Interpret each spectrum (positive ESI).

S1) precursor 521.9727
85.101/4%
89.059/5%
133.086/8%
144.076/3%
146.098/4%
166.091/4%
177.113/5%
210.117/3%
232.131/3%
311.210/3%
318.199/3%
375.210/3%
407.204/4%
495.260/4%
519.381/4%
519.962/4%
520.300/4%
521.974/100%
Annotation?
Small ions: 144.076 C5H10N3O2+, 133.086 C6H13O3+, 89.059 C4H9O2+, 85.101 C6H13+. No formula scored well. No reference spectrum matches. It comes off at 367 s.

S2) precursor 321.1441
104.115/11%
124.079/13%
138.089/12%
190.087/22% C11H12NO2+
201.041/15% C11H7NO3+•
212.978/11%
216.102/24% C13H14NO2+
233.064/13%
257.121/22%
258.113/100% C15H16NO3+
259.117/12%
286.116/21%
298.122/11%
303.086/14%
304.119/72% C16H18NO5+
305.050/12%
305.120/38%
319.145/25%
Which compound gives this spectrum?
Ion formula probably C16H21N2O5+. Estimated probability 0.88. It comes off at 195 s.
Ranked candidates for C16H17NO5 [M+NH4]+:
- 14% CC(C)CC(N=Cc1c(O)c2ccccc2oc1=O)C(=O)O
- 86% something else

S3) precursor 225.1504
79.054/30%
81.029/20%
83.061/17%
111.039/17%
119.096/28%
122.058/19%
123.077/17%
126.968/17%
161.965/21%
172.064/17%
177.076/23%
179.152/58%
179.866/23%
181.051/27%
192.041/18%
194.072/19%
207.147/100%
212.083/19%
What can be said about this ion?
Small ions: 79.054 C6H7+. No formula scored well. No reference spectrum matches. It comes off at 135 s.

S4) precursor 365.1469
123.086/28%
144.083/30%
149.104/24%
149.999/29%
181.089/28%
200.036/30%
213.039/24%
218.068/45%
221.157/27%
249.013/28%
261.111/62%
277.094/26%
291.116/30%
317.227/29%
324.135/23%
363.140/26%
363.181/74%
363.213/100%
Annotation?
Ion formula probably C19H22N2NaO4+. Another ion of the same compound would help confirm this. It comes off at 203 s.

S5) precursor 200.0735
91.055/31% C7H7+
109.057/9%
116.971/8%
117.072/7% C6H13S+
119.060/95%
140.113/9%
141.071/8%
149.055/7%
151.074/6%
154.003/8%
154.994/9%
155.017/100% C7H7O2S+
158.959/8%
163.106/9%
165.090/10%
179.050/8%
193.040/7%
200.074/58% C9H14NO2S+ precursor
Best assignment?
Ion formula probably C9H14NO2S+. Estimated probability 0.81. It comes off at 219 s.

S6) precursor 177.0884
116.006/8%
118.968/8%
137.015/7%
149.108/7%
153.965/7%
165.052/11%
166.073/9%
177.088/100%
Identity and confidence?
Ion formula probably C9H14NaO2+. A better scan would help confirm this. It comes off at 250 s.

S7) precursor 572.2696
163.078/7%
167.071/100%
168.072/9%
181.049/10% C9H9O4+
237.107/8%
251.129/9%
291.121/11%
337.102/20% C12H19NO10+•
339.080/8%
365.136/12%
387.185/13% C15H31O11+
405.189/74% C22H29O7+
406.198/16%
423.208/18%
424.198/23% C21H30NO8+
425.214/8% C22H33O8+
569.277/11%
570.231/10%
What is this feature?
Ion formula probably C27H42NO12+. Estimated probability 0.75. It comes off at 173 s.

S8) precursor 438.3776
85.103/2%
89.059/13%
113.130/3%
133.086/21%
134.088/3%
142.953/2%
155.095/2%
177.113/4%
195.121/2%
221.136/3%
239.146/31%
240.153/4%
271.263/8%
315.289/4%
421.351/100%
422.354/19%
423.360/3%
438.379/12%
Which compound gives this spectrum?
Mass differences fit NH3 to 421.351. Small ions: 133.086 C6H13O3+, 89.059 C4H9O2+. No formula scored well. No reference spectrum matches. It comes off at 401 s.

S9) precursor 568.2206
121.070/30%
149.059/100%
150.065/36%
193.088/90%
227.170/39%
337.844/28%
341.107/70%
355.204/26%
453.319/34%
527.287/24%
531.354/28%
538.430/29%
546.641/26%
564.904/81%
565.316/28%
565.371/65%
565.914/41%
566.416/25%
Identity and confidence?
Ion formula probably C30H34NO10+. A better scan would help confirm this. Some main peaks are unassigned, so the spectrum may be mixed. It comes off at 354 s.

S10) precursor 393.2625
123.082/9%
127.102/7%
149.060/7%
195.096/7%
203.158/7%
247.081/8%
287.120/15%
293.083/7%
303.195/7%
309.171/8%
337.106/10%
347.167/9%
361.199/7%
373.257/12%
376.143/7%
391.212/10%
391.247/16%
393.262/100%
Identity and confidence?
Ion formula probably C23H37O5+. A better scan would help confirm this. It comes off at 324 s.

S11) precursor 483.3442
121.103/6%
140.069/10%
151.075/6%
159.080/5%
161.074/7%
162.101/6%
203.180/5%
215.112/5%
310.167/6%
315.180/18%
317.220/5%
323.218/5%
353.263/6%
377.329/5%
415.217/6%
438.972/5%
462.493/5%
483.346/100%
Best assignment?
Ion formula probably C31H47O4+. A better scan would help confirm this. It comes off at 427 s.

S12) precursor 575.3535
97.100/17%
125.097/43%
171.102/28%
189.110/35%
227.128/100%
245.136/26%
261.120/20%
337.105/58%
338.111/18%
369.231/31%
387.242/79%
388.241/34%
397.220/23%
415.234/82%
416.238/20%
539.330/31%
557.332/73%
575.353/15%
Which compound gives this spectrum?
Mass differences fit 2 H2O to 539.330. Small ions: 171.102 C9H15O3+. No formula scored well. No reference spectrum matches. It comes off at 299 s.

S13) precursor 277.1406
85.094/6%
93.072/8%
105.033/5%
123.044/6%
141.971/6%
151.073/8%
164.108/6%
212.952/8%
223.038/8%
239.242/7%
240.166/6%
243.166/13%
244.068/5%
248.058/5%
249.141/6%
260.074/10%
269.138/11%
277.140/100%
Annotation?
Ion formula probably C14H22NaO4+. Another ion of the same compound would help confirm this. It comes off at 202 s.

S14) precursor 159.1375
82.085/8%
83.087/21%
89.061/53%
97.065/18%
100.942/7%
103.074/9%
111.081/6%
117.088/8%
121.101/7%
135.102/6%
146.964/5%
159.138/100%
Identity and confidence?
The ion is C9H19O2+. It comes off at 296 s.

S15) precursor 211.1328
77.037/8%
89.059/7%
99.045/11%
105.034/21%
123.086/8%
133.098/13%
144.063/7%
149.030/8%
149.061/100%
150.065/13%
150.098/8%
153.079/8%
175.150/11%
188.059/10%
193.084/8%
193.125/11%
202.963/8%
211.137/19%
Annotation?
Ion formula probably C12H19O3+. It comes off at 213 s.

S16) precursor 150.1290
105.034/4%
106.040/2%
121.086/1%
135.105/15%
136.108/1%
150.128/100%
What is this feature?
No formula scored well. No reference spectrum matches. It comes off at 342 s.

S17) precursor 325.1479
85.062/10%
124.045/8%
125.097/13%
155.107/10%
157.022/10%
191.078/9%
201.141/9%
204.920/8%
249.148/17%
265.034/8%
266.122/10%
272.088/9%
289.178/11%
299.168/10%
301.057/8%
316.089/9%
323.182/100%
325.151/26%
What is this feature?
Small ions: 155.107 C9H15O2+, 125.097 C8H13O+. No formula scored well. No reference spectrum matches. It comes off at 209 s.

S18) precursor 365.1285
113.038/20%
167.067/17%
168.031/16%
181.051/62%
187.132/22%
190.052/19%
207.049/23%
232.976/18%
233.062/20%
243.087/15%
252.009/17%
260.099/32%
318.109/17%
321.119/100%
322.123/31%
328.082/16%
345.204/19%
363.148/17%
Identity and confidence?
Small ions: 113.038 C9H5+. No formula scored well. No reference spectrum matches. It comes off at 108 s.

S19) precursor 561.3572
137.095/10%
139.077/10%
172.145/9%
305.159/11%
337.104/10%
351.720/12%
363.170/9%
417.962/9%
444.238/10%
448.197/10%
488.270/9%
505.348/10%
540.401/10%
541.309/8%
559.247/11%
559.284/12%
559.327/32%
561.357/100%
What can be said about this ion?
No formula scored well. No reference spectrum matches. It comes off at 283 s.

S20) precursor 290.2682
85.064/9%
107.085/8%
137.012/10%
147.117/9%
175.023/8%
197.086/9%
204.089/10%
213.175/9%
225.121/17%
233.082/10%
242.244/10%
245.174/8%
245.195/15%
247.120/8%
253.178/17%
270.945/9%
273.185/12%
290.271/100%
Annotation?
Ion formula probably C16H36NO3+. A better scan would help confirm this. It comes off at 277 s.

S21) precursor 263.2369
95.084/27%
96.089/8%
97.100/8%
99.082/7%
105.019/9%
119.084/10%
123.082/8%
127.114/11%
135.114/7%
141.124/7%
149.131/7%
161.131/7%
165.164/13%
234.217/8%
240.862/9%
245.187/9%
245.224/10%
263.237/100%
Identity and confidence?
The ion is C18H31O+. It comes off at 320 s.

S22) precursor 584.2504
106.027/10%
107.049/18% C7H7O+
124.039/21% C6H6NO2+
184.068/10%
225.016/8%
250.083/8%
267.159/8% C15H23O4+
268.023/8%
268.081/100% C12H14NO6+
269.087/17%
286.093/26% C12H16NO7+
317.183/11%
337.103/12%
389.059/8%
491.814/7%
556.031/10%
581.226/15%
584.250/40% C31H38NO10+ precursor
Annotation?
Ion C31H38NO10+, likely [M+H]+ of C31H37NO10; structure open. A better scan would help confirm this. Estimated probability 0.89. It comes off at 199 s.
Ranked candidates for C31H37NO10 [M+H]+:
- 16% O=C(OCC1OC(OC(CCc2ccc(O)cc2)CC(O)CCc2ccc(O)cc2)C(O)C(O)C1O)c1cccnc1 (in silico)
- 84% something else

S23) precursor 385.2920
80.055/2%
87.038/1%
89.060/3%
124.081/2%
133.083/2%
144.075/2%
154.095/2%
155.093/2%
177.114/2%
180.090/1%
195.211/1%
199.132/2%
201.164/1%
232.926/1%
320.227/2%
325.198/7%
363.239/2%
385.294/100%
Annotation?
Ion formula probably C20H42NaO5+. It comes off at 395 s.

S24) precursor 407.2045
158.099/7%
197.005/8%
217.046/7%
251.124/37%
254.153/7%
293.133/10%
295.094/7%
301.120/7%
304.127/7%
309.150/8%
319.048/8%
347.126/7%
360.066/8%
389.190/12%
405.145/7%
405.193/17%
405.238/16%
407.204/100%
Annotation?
Ion formula probably C20H32NaO7+. The call may need more than this one scan. It comes off at 212 s.

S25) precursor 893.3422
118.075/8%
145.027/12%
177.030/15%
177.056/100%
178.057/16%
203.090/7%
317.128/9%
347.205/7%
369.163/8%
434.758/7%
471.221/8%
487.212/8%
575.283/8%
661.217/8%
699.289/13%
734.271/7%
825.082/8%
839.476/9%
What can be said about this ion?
Ion formula probably C50H53O15+. A better scan would help confirm this. It comes off at 290 s.

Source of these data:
Organism: Homo sapiens
Acquired on: maXis
Preparation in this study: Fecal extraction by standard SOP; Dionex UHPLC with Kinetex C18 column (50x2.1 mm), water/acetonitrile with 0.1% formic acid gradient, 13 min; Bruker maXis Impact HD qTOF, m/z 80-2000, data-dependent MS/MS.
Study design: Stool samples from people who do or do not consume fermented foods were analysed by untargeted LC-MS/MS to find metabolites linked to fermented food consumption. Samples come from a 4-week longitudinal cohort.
Material: feces
Title: Danone fermentation study
Keywords: fecal, fermentation, fermented foods
